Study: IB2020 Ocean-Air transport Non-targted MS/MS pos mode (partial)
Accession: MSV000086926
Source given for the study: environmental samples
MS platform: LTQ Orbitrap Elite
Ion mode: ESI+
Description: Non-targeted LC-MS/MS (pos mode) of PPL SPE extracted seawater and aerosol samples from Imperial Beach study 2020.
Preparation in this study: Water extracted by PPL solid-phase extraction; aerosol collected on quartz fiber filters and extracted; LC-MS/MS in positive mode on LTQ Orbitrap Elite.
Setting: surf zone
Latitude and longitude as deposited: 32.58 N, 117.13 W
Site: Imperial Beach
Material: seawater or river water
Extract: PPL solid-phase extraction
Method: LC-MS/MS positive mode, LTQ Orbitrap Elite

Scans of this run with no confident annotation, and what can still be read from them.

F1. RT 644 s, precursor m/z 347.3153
57.0694 (8, C4H9+), 71.0850 (22, C5H11+), 85.1006 (19, C6H13+), 89.0591 (100), 95.0850 (4, C7H11+), 97.1007 (4, C7H13+), 107.0696 (12, C4H11O3+), 123.1160 (4, C9H15+), 130.0857 (5), 133.0853 (23), 151.0958 (34, C6H15O4+), 315.2299 (5)
What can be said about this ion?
Likely 2-[2-(2-tetradecoxyethoxy)ethoxy]ethanol, CCCCCCCCCCCCCCOCCOCCOCCO or a close isomer (C20H42O4, [M+H]+). Class: Organooxygen compounds.
Possible structures for C20H42O4 [M+H]+ (probability): 2-[2-(2-tetradecoxyethoxy)ethoxy]ethanol, CCCCCCCCCCCCCCOCCOCCOCCO, p=0.70; something else, p=0.30

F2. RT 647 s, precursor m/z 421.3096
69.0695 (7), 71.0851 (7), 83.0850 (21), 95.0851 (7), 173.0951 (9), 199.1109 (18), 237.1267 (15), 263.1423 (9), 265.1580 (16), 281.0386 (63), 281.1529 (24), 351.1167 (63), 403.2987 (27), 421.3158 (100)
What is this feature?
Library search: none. No confident formula. Mass differences fit H2O to 403.2987. Fragments with one fitting formula: 173.0951 C12H13O+, 95.0851 C7H11+, 83.0850 C6H11+, 71.0851 C5H11+, 69.0695 C5H9+.

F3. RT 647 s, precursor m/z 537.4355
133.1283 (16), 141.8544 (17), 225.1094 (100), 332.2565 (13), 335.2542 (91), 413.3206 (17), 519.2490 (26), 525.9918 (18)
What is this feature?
Best ion formula, uncertain: C29H61O8+. This scan alone may not settle the call.

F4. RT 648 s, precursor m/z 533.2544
505.2607 (3), 515.2427 (56, C33H31N4O2+ (loss of H2O)), 516.2457 (24), 533.2532 (100, C33H33N4O3+ precursor)
Best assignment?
Best ion formula, uncertain: C33H33N4O3+.

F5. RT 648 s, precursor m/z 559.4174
89.0592 (1), 95.0851 (1, C7H11+), 107.0852 (1, C8H11+), 109.1007 (1, C8H13+), 121.1011 (1, C9H13+), 123.1166 (1, C9H15+), 133.1010 (1, C10H13+), 135.1165 (1, C10H15+), 149.1323 (1, C11H17+), 199.1483 (1, C15H19+), 325.2153 (1), 527.2105 (1), 527.3003 (1), 559.4190 (100, C29H60NaO8+ precursor)
What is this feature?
C29H60NaO8+; most likely C29H60O8 as [M+Na]+. No structure assigned. Another ion of the same compound would help confirm this.

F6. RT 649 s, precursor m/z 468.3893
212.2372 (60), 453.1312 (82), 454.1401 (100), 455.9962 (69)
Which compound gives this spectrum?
Best ion formula, uncertain: C24H54NO7+. This scan alone may not settle the call.

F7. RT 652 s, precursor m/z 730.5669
57.0695 (10, C4H9+), 71.0850 (19, C5H11+), 73.0643 (8, C4H9O+), 83.0849 (4, C6H11+), 85.1006 (20, C6H13+), 87.0436 (10, C4H7O2+), 89.0591 (100, C4H9O2+), 97.1006 (7, C7H13+), 107.0697 (8, C4H11O3+), 117.0902 (10, C6H13O2+), 130.0861 (5), 131.0695 (5, C6H11O3+), 133.0853 (83, C6H13O3+), 177.1115 (23, C8H17O4+)
What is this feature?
[M+NH4]+ of C37H76O12; a weak lead is CCCCCCCCCCCCCCCOCCOCCOCCOCCOCCOCCOCCOCCOCCOCCOCCO or something close to it. Class: Organooxygen compounds.
Possible structures for C37H76O12 [M+NH4]+ (probability): CCCCCCCCCCCCCCCOCCOCCOCCOCCOCCOCCOCCOCCOCCOCCOCCO, p=0.52; something else, p=0.48

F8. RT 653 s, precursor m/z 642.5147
57.0695 (10, C4H9+), 71.0850 (20, C5H11+), 73.0644 (5, C4H9O+), 83.0851 (6, C6H11+), 85.1006 (20, C6H13+), 87.0435 (8, C4H7O2+), 89.0592 (100, C4H9O2+), 97.1005 (7, C7H13+), 107.0698 (8, C4H11O3+), 117.0903 (9, C6H13O2+), 130.0858 (5), 133.0854 (88, C6H13O3+), 177.1116 (22, C8H17O4+), 555.2844 (5)
Identity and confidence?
[M+NH4]+ of C33H68O10; a weak lead is CCCCCCCCCCCCCCCOCCOCCOCCOCCOCCOCCOCCOCCOCCO or something close to it. Class: Organooxygen compounds.
Possible structures for C33H68O10 [M+NH4]+ (probability): CCCCCCCCCCCCCCCOCCOCCOCCOCCOCCOCCOCCOCCOCCO, p=0.56; something else, p=0.44

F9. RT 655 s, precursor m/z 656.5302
57.0702 (26, C4H9+), 59.0495 (42, C3H7O+), 71.0851 (100, C5H11+), 85.1013 (8, C6H13+), 89.0597 (16), 97.1015 (10, C7H13+), 111.1170 (9, C8H15+), 113.1328 (12, C8H17+), 115.0755 (11, C6H11O2+), 117.0905 (60, C6H13O2+), 133.0852 (19), 428.3337 (11), 446.3456 (37), 656.5303 (19, C34H74NO10+ precursor)
Annotation?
C34H74NO10+; most likely C34H70O10 as [M+NH4]+. No structure assigned. Class: Organooxygen compounds.

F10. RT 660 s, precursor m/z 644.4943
57.0695 (10, C4H9+), 71.0850 (17, C5H11+), 73.0644 (6, C4H9O+), 85.1007 (16, C6H13+), 87.0436 (8, C4H7O2+), 89.0592 (100, C4H9O2+), 107.0700 (9, C4H11O3+), 117.0904 (9, C6H13O2+), 133.0854 (77, C6H13O3+), 177.1114 (18, C8H17O4+)
Best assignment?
[M+NH4]+ of C32H66O11; a weak lead is CCCCCCCCCCCCOCCOCCOCCOCCOCCOCCOCCOCCOCCOCCO or something close to it. Class: Organooxygen compounds.
Possible structures for C32H66O11 [M+NH4]+ (probability): CCCCCCCCCCCCOCCOCCOCCOCCOCCOCCOCCOCCOCCOCCO, p=0.53; something else, p=0.47

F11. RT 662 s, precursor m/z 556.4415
57.0695 (9, C4H9+), 71.0851 (13, C5H11+), 85.1006 (14, C6H13+), 89.0592 (100, C4H9O2+), 107.0695 (8, C4H11O3+), 117.0906 (7, C6H13O2+), 133.0854 (92, C6H13O3+), 177.1113 (25, C8H17O4+), 371.2289 (4)
Which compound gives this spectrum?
[M+NH4]+ of C28H58O9; a weak lead is Octaethylene glycol monododecyl ether, CCCCCCCCCCCCOCCOCCOCCOCCOCCOCCOCCOCCO or something close to it. Class: Organooxygen compounds.
Possible structures for C28H58O9 [M+NH4]+ (probability): Octaethylene glycol monododecyl ether, CCCCCCCCCCCCOCCOCCOCCOCCOCCOCCOCCOCCO, p=0.56; something else, p=0.44

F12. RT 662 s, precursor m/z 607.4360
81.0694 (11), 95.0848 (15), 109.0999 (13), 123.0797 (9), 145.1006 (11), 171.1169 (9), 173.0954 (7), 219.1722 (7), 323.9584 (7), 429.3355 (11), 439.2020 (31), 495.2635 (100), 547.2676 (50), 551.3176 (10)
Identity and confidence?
Best ion formula, uncertain: C39H59O5+. This scan alone may not settle the call.

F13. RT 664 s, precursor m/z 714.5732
57.0695 (28, C4H9+), 59.0488 (40, C3H7O+), 71.0851 (100, C5H11+), 83.0849 (7, C6H11+), 97.1007 (9, C7H13+), 101.0956 (8, C6H13O+), 103.0745 (5, C5H11O2+), 111.1162 (5, C8H15+), 113.1319 (13, C8H17+), 115.0750 (9, C6H11O2+), 117.0905 (55, C6H13O2+), 175.1322 (6, C9H19O3+), 233.1732 (7, C12H25O4+), 283.2627 (10, C18H35O2+)
Which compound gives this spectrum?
C37H80NO11+; most likely C37H76O11 as [M+NH4]+. No structure assigned. Class: Organooxygen compounds.

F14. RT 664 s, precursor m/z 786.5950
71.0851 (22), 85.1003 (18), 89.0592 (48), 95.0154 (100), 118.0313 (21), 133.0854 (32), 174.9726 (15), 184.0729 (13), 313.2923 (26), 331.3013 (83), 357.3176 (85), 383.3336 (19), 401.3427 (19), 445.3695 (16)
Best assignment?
Best ion formula, uncertain: C40H84NO13+. This scan alone may not settle the call.

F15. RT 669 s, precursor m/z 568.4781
57.0694 (10, C4H9+), 69.0693 (6, C5H9+), 71.0851 (24, C5H11+), 83.0845 (7, C6H11+), 85.1004 (18, C6H13+), 87.0432 (8, C4H7O2+), 89.0591 (100), 107.0696 (7, C4H11O3+), 117.0901 (5, C6H13O2+), 133.0853 (83), 163.1109 (7, C11H15O+), 177.1110 (21), 334.1914 (5), 507.9298 (6)
Best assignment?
[M+NH4]+ of C30H62O8; a weak lead is CCCCCCCCCCCCCCCCOCCOCCOCCOCCOCCOCCOCCO or something close to it. Class: Organooxygen compounds.
Possible structures for C30H62O8 [M+NH4]+ (probability): CCCCCCCCCCCCCCCCOCCOCCOCCOCCOCCOCCOCCO, p=0.62; something else, p=0.38

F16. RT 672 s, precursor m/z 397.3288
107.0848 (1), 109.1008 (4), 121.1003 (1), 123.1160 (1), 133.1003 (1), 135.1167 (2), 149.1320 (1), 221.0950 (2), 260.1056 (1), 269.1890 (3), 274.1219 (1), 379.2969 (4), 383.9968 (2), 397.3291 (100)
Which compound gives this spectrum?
Composition C22H46NaO4+; not identified further. Another ion of the same compound would help confirm this.

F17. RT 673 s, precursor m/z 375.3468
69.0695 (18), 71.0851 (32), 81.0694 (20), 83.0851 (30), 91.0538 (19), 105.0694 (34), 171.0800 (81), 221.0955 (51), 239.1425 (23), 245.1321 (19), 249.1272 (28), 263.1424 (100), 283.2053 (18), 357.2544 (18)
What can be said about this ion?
Best ion formula, uncertain: C22H47O4+.

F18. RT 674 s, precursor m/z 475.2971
58.0193 (4), 128.9508 (4), 265.0621 (21, C13H14O4P+), 335.1399 (89, C18H24O4P+), 341.0147 (9), 405.2174 (100, C23H34O4P+ (loss of C5H10))
Annotation?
Best ion formula, uncertain: C28H44O4P+. Class: Organic phosphoric acids and derivatives.

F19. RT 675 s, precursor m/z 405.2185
71.0851 (7, C5H11+), 265.0615 (80, C13H14O4P+), 335.1395 (100, C18H24O4P+ (loss of C5H10)), 405.2175 (36, C23H34O4P+ precursor)
What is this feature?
C23H34O4P+; most likely C23H33O4P as [M+H]+. No structure assigned. Class: Organic phosphoric acids and derivatives.
Possible structures for C23H33O4P [M+H]+ (probability): CCC(C)(C)c1ccc(OP(=O)(OC)Oc2ccc(C(C)(C)CC)cc2)cc1 (in silico), p=0.17; something else, p=0.83

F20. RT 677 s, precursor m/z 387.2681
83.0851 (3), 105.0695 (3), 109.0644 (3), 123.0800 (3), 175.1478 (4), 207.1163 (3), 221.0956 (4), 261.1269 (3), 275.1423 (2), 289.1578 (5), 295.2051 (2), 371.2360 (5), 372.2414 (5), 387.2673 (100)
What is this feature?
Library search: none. No confident formula. Fragments with one fitting formula: 123.0800 C8H11O+, 109.0644 C7H9O+, 105.0695 C8H9+, 83.0851 C6H11+.

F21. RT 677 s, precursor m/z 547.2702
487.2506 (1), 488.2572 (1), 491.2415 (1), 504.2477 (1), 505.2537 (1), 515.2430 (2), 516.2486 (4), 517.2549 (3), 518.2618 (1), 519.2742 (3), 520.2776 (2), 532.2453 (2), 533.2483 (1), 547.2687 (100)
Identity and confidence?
Best ion formula, uncertain: C34H35N4O3+.

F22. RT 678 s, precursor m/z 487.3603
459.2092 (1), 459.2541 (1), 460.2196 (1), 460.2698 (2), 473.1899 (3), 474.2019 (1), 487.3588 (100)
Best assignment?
Best ion formula, uncertain: C25H52NaO7+. Another ion of the same compound would help confirm this.

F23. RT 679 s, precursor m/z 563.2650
81.0696 (3, C6H9+), 95.0852 (3, C7H11+), 109.1009 (4, C8H13+), 261.2209 (7), 285.2410 (7), 476.2127 (6), 492.2123 (4), 503.2422 (51, C32H31N4O2+ (loss of C2H4O2)), 504.2496 (35, C32H32N4O2+•), 507.2292 (5), 531.2343 (7), 532.2429 (7), 535.2684 (84, C33H35N4O3+ (loss of CO)), 563.2632 (100, C34H35N4O4+ precursor)
Annotation?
Best ion formula, uncertain: C34H35N4O4+. Class: Tetrapyrroles and derivatives. This scan alone may not settle the call.
Possible structures for C34H34N4O4 [M+H]+ (probability): C=CC1=C(C)c2cc3[nH]c(cc4nc(cc5[nH]c(cc1n2)c(C)c5CCC(=O)O)C(CCOC=O)=C4C)c(C)c3C=C, p=0.15; something else, p=0.85

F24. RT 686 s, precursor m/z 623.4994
84.0804 (6, C5H10N+), 115.0860 (4, C5H11N2O+), 153.1264 (5, C10H17O+), 278.2829 (37, C19H36N+), 337.3196 (19, C21H41N2O+), 338.3042 (74, C21H40NO2+), 341.3154 (14, C20H41N2O2+), 383.3237 (7), 475.4214 (6), 493.4344 (100, C30H57N2O3+), 511.4467 (9), 581.4868 (25, C34H65N2O5+ (loss of C2H2O))
Best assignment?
Best ion formula, uncertain: C36H67N2O6+.

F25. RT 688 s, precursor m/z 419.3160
57.0695 (13, C4H9+), 71.0852 (62, C5H11+), 83.0850 (9, C6H11+), 85.1008 (44, C6H13+), 95.0847 (8, C7H11+), 109.1002 (10, C8H13+), 123.1157 (8, C9H15+), 135.1158 (9, C10H15+), 149.0228 (100, C8H5O3+), 149.1313 (7, C11H17+), 295.1679 (6), 387.3205 (6), 401.2844 (8), 407.9995 (12)
Which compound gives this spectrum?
[M+H]+ of C26H42O4; a weak lead is Diisononyl phthalate, CC(C)CCCCCCOC(=O)c1ccccc1C(=O)OCCCCCCC(C)C or something close to it. Class: Benzene and substituted derivatives.
Possible structures for C26H42O4 [M+H]+ (probability): Diisononyl phthalate, CC(C)CCCCCCOC(=O)c1ccccc1C(=O)OCCCCCCC(C)C, p=0.58; Bis(3,5,5-trimethylhexyl) phthalate, CC(CCOC(=O)c1ccccc1C(=O)OCCC(C)CC(C)(C)C)CC(C)(C)C, p=0.04; something else, p=0.38

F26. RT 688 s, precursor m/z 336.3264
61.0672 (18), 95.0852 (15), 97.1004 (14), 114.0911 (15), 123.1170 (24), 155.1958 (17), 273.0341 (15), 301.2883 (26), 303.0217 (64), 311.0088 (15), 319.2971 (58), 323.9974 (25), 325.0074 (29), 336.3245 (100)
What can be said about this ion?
Composition C22H42NO+; not identified further. This scan alone may not settle the call.

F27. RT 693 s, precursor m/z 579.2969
422.2451 (4), 564.2715 (100, C34H36N4O4+•), 565.2747 (24), 579.2949 (36, C35H39N4O4+ precursor)
What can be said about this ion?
C35H39N4O4+; most likely C35H38N4O4 as [M+H]+. No structure assigned.
Possible structures for C35H38N4O4 [M+H]+ (probability): CCC1=C(C)C2=NC1=CC1=C(C)C3=C(O)CC(=C4NC(=C(C)C5=NC(=C2)C(C(C)=O)=C5C)C(C)C4CCC(=O)OC)C3=N1, p=0.14; CCC(O)=C1C2=NC(=C1C)C=C1NC(=C3CC(=O)C4=C(C)C(=CC5=NC(=C2)C(C)=C5CC)N=C34)C(CCC(=O)OC)C1C, p=0.09; something else, p=0.77

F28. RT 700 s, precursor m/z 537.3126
91.0934 (4), 127.1284 (5), 138.8805 (5), 159.2078 (4), 173.9169 (5), 278.0880 (4), 280.8682 (4), 327.0783 (28), 397.1548 (78, C23H26O4P+), 422.3734 (4), 467.2325 (100, C28H36O4P+ (loss of C5H10)), 537.3107 (59, C33H46O4P+ precursor)
What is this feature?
C33H46O4P+; most likely C33H45O4P as [M+H]+. No structure assigned. This scan alone may not settle the call.
Possible structures for C33H45O4P [M+H]+ (probability): tris[4-(2-methylbutan-2-yl)phenyl] phosphate, CCC(C)(C)c1ccc(OP(=O)(Oc2ccc(C(C)(C)CC)cc2)Oc2ccc(C(C)(C)CC)cc2)cc1, p=0.30; tris[2-(2-methylbutan-2-yl)phenyl] phosphate, CCC(C)(C)c1ccccc1OP(=O)(Oc1ccccc1C(C)(C)CC)Oc1ccccc1C(C)(C)CC, p=0.07; something else, p=0.63

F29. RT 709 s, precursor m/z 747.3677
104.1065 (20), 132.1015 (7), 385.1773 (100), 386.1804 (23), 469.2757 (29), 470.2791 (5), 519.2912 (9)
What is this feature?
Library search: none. No confident formula. Fragments with one fitting formula: 132.1015 C6H14NO2+, 104.1065 C5H14NO+. Possible markers: 104.1065 (choline).
